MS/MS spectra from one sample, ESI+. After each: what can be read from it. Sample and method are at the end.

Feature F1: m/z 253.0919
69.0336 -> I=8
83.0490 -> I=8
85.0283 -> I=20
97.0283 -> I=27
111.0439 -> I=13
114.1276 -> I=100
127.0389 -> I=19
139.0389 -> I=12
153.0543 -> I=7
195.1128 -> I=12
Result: Tentative composition C9H17O8+. A better scan would help confirm this. Some main peaks are unassigned, so the spectrum may be mixed. Observed at 1.3 min.

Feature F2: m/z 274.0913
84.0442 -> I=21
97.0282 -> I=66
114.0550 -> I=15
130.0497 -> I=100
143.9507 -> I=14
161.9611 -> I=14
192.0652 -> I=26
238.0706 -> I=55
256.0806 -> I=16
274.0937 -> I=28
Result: Tentative composition C11H16NO7+. Observed at 1.5 min.
Peaks: 84.0442 C4H6NO+; 97.0282 C5H5O2+; 114.0550 C5H8NO2+; 130.0497 C5H8NO3+; 192.0652 C10H10NO3+ loss of CH6O4; 238.0706 C11H12NO5+ loss of 2 H2O; 256.0806 C11H14NO6+ loss of H2O; 274.0937 precursor

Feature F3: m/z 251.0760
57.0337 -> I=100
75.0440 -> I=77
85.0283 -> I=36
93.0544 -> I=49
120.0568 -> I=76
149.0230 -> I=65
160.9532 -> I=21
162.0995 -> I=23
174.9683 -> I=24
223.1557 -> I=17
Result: Tentative composition C9H15O8+. Observed at 1.4 min.
Peaks: 57.0337 C3H5O+; 75.0440 C3H7O2+; 85.0283 C4H5O2+; 93.0544 C3H9O3+; 149.0230 C8H5O3+

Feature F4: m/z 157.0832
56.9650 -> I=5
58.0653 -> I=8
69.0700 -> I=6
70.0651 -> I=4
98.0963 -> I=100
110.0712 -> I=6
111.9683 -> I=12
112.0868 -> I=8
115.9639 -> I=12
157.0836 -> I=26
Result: Tentative composition C6H14NaO3+. A better scan would help confirm this. Some main peaks are unassigned, so the spectrum may be mixed. Observed at 1.3 min.

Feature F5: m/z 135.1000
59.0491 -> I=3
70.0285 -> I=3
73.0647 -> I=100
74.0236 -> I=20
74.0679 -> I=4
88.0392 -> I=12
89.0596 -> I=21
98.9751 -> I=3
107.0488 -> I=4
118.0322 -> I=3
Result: Fragments with one fitting formula: 89.0596 C4H9O2+. No formula scored well. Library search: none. Observed at 1.3 min.

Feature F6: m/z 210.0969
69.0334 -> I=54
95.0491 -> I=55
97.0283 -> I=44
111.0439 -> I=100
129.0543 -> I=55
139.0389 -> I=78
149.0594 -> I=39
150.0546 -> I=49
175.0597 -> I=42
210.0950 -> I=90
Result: [M+NH4]+ of C7H12O6; a weak lead is Quinic acid, O=C(O)C1(O)CC(O)C(O)C(O)C1 or something close to it. Observed at 1.4 min.
Structure candidates for C7H12O6 [M+NH4]+, most likely first: Quinic acid, O=C(O)C1(O)CC(O)C(O)C(O)C1 34%; 1,2,3,4-tetrahydroxycyclohexane-1-carboxylic acid, O=C(O)C1(O)CCC(O)C(O)C1O 4%; not listed 62%
Peaks: 69.0334 C4H5O+; 95.0491 C6H7O+; 97.0283 C5H5O2+; 111.0439 C6H7O2+ loss of CH9NO4; 129.0543 C6H9O3+ loss of CH7NO3; 139.0389 C7H7O3+ loss of H9NO3; 175.0597 C7H11O5+ loss of H2O + NH3; 210.0950 precursor

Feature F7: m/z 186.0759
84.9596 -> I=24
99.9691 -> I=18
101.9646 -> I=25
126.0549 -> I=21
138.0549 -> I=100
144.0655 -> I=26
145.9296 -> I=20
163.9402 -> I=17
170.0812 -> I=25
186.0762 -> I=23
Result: Composition C8H12NO4+; not identified further. Observed at 1.3 min.

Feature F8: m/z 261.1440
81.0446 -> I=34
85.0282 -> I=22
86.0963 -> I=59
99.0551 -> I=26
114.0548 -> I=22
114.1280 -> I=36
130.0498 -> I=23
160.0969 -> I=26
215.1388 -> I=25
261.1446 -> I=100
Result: Tentative composition C11H21N2O5+. Class: Carboxylic acids and derivatives. Observed at 1.3 min.
Peaks: 81.0446 C4H5N2+; 85.0282 C4H5O2+; 86.0963 C5H12N+; 99.0551 C4H7N2O+; 114.0548 C5H8NO2+; 114.1280 C7H16N+; 130.0498 C5H8NO3+; 160.0969 C7H14NO3+; 215.1388 C10H19N2O3+ loss of CH2O2; 261.1446 precursor

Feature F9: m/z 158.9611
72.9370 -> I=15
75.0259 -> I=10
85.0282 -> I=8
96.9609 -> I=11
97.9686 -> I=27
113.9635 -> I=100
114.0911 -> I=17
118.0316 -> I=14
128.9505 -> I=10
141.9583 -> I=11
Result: Reads as inorganic or metal-containing ion. Observed at 1.5 min.

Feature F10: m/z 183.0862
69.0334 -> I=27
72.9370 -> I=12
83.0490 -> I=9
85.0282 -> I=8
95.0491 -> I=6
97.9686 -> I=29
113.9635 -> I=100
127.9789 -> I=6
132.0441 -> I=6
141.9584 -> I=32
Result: Composition C6H15O6+; not identified further. Some main peaks are unassigned, so the spectrum may be mixed. Observed at 1.3 min.

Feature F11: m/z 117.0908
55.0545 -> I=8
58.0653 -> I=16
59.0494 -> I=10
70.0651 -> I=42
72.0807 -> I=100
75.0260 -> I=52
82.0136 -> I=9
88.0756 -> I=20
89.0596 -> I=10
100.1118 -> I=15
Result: Losses from the precursor: C2H4 to 89.0596. Fragments with one fitting formula: 89.0596 C4H9O2+, 88.0756 C4H10NO+, 72.0807 C4H10N+, 70.0651 C4H8N+, 59.0494 C3H7O+, 58.0653 C3H8N+, 55.0545 C4H7+. No formula scored well. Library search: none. Observed at 1.5 min.

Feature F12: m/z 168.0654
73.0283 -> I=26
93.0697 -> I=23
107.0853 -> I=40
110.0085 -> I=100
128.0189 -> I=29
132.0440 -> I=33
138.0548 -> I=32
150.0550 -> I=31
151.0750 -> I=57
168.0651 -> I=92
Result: Tentative composition C8H10NO3+. May be an in-source fragment. Some main peaks are unassigned, so the spectrum may be mixed. Observed at 1.3 min.

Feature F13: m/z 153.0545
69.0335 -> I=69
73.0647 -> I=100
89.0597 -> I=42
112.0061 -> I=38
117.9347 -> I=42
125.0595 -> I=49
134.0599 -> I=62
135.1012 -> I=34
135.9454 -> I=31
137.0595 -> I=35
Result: C8H9O3+; most likely C8H8O3 as [M+H]+. No structure assigned. Observed at 1.3 min.

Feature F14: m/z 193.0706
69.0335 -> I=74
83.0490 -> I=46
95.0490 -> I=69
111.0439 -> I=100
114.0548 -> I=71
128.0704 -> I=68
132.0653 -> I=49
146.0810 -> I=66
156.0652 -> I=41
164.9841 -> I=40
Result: C7H13O6+; most likely C7H12O6 as [M+H]+. No structure assigned. Observed at 1.4 min.

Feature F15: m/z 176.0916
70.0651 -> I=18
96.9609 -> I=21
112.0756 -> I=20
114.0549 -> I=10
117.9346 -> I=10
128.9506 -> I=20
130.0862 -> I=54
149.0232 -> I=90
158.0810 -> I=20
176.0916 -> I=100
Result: C7H14NO4+; most likely C7H13NO4 as [M+H]+. No structure assigned. Observed at 1.3 min.

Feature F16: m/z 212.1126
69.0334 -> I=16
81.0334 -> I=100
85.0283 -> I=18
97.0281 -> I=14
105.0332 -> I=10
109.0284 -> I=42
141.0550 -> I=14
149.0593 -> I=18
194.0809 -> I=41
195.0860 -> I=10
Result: [M+NH4]+ of C7H14O6; a weak lead is Quebrachitol, COC1C(O)C(O)C(O)C(O)C1O or something close to it. Class: Organooxygen compounds. Observed at 1.4 min.
Structure candidates for C7H14O6 [M+NH4]+, most likely first: Quebrachitol, COC1C(O)C(O)C(O)C(O)C1O 37%; not listed 63%
Peaks: 69.0334 C4H5O+; 81.0334 C5H5O+; 85.0283 C4H5O2+; 97.0281 C5H5O2+; 105.0332 C7H5O+; 109.0284 C6H5O2+; 141.0550 C7H9O3+ loss of H9NO3

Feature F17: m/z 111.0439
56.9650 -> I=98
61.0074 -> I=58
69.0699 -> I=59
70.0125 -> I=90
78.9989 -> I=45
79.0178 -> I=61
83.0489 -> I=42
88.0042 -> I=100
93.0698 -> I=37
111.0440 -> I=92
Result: C6H7O2+; most likely C6H6O2 as [M+H]+. No structure assigned. Some main peaks are unassigned, so the spectrum may be mixed. Observed at 1.5 min.

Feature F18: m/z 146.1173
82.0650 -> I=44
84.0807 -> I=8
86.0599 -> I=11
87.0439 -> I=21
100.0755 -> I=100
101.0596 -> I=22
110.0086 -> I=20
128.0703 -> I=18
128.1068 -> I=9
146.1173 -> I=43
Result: Composition C7H16NO2+; not identified further. A better scan would help confirm this. Observed at 1.3 min.
Peaks: 82.0650 C5H8N+ loss of C2H8O2; 84.0807 C5H10N+ loss of C2H6O2; 86.0599 C4H8NO+ loss of C3H8O; 87.0439 C4H7O2+ loss of C3H9N; 100.0755 C5H10NO+ loss of C2H6O; 101.0596 C5H9O2+ loss of C2H7N; 128.1068 C7H14NO+ loss of H2O; 146.1173 precursor

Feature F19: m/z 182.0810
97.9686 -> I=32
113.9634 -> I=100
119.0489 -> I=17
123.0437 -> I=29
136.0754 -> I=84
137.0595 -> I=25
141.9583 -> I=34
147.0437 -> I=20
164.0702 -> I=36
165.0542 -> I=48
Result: Composition C9H12NO3+; not identified further. Class: Carboxylic acids and derivatives. Observed at 1.5 min.
Peaks: 119.0489 C8H7O+ loss of CH5NO2; 123.0437 C7H7O2+ loss of C2H5NO; 136.0754 C8H10NO+ loss of CH2O2; 137.0595 C8H9O2+ loss of CH3NO; 147.0437 C9H7O2+ loss of H2O + NH3; 164.0702 C9H10NO2+ loss of H2O; 165.0542 C9H9O3+ loss of NH3

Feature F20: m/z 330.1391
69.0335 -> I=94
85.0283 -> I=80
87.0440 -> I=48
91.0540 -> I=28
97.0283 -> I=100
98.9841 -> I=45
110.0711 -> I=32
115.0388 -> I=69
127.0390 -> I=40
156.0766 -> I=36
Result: Tentative composition C11H24NO10+. Observed at 1.4 min.
Structure candidates for C11H20O10 [M+NH4]+, most likely first: Vicianose, OC1COC(OCC2OC(O)C(O)C(O)C2O)C(O)C1O 12%; beta-Gal-(1->3)-Ara, OCC1OC(OC2C(O)COC(O)C2O)C(O)C(O)C1O 6%; 2-O-b-Galactopyranosyl-xylose, OCC1OC(OC2C(O)OCC(O)C2O)C(O)C(O)C1O 5%; sambubiose, OCC1OC(O)C(OC2OCC(O)C(O)C2O)C(O)C1O 5%; Galactose-beta-1,4-xylose, OCC1OC(OC2COC(O)C(O)C2O)C(O)C(O)C1O 4%; not listed 68%
Peaks: 69.0335 C4H5O+; 85.0283 C4H5O2+; 87.0440 C4H7O2+; 91.0540 C7H7+; 97.0283 C5H5O2+; 115.0388 C5H7O3+; 127.0390 C6H7O3+

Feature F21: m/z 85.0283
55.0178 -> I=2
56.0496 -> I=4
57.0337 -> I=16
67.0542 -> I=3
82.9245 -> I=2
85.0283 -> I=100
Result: C4H5O2+; most likely C4H4O2 as [M+H]+. No structure assigned. Observed at 1.3 min.
Structure candidates for C4H6O3 [M+H-H2O]+, most likely first: T-HCA, O=C(O)C=CCO 13%; not listed 87%
Peaks: 55.0178 C3H3O+ loss of CH2O; 57.0337 C3H5O+ loss of CO; 85.0283 precursor

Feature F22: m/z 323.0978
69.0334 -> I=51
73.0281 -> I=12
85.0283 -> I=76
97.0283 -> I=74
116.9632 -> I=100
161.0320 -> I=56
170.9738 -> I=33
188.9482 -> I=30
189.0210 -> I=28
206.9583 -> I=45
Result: Probably not a sample metabolite as such: iron adduct ion, FeC12H27O4S+. Observed at 1.5 min.

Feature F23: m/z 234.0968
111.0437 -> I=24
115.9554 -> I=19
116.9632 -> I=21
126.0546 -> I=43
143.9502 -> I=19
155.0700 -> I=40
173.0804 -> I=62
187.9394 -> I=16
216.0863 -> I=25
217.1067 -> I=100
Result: Composition C9H16NO6+; not identified further. Observed at 1.5 min.
Structure candidates for C9H15NO6 [M+H]+, most likely first: CC(O)C(C(=O)O)N1CC(O)CC1C(=O)O (in silico) 6%; 2-[[(1S)-1-carboxyethyl]amino]hexanedioic acid, CC(NC(CCCC(=O)O)C(=O)O)C(=O)O 4%; not listed 90%
Peaks: 111.0437 C6H7O2+; 126.0546 C6H8NO2+; 155.0700 C8H11O3+ loss of CH5NO3; 173.0804 C8H13O4+ loss of CH3NO2; 216.0863 C9H14NO5+ loss of H2O

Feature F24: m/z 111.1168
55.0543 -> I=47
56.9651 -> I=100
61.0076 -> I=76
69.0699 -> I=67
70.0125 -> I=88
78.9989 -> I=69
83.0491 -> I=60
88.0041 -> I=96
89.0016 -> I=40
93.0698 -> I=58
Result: Tentative composition C8H15+. Another ion of the same compound would help confirm this. Some main peaks are unassigned, so the spectrum may be mixed. Observed at 1.5 min.

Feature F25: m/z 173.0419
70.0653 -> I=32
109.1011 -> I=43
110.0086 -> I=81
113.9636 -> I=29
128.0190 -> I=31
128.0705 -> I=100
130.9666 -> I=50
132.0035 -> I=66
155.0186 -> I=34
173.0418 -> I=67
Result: No formula scored well. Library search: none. Observed at 1.3 min.

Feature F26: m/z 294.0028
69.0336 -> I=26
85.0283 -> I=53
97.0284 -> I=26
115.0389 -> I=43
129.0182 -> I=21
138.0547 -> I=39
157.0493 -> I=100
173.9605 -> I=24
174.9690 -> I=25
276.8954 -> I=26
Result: Fragments with one fitting formula: 115.0389 C5H7O3+, 85.0283 C4H5O2+. Tentative formulas, best first: C7H8N3O8S+, score 0.22. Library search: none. Observed at 1.3 min.

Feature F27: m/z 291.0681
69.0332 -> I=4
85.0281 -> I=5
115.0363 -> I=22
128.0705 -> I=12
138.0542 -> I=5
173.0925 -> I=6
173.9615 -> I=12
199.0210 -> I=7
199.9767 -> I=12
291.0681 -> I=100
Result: Losses from the precursor: C6H8O6 to 115.0363. No formula scored well. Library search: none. Observed at 1.4 min.

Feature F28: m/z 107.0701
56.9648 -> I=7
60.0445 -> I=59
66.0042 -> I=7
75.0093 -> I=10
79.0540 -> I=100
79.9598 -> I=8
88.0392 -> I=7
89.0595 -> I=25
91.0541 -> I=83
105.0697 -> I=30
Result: C4H11O3+; most likely C4H10O3 as [M+H]+. No structure assigned. Some main peaks are unassigned, so the spectrum may be mixed. Observed at 1.4 min.

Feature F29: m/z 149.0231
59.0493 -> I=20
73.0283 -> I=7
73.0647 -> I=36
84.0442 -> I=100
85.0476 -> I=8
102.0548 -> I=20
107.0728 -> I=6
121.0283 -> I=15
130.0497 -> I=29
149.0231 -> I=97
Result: Tentative composition C8H5O3+. May be an in-source fragment. Some main peaks are unassigned, so the spectrum may be mixed. Observed at 1.3 min.

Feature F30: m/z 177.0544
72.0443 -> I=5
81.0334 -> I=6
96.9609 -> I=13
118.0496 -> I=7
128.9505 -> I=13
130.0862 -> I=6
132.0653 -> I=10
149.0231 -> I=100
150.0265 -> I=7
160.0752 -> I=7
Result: [M+H-H2O]+ of C10H10O4; best candidate, uncertain: Monoethyl phthalate, CCOC(=O)c1ccccc1C(=O)O. Observed at 1.5 min.
Structure candidates for C10H10O4 [M+H-H2O]+, most likely first: Monoethyl phthalate, CCOC(=O)c1ccccc1C(=O)O 50%; not listed 50%
Peaks: 81.0334 C5H5O+ loss of C5H4O2; 149.0231 C8H5O3+ loss of C2H4

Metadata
Listed for the study as a whole: Bacteria, Fungi
Instrument: Q Exactive Plus
Study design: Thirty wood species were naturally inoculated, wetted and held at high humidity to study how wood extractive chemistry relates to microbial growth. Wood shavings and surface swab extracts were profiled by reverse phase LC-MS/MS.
Sample: material: wood shavings extract; method: reverse phase LC-MS/MS, Q Exactive Plus; extract: 50% methanol soak
Study: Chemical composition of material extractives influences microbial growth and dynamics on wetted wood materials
Keywords: metabolomics, built environment, wood
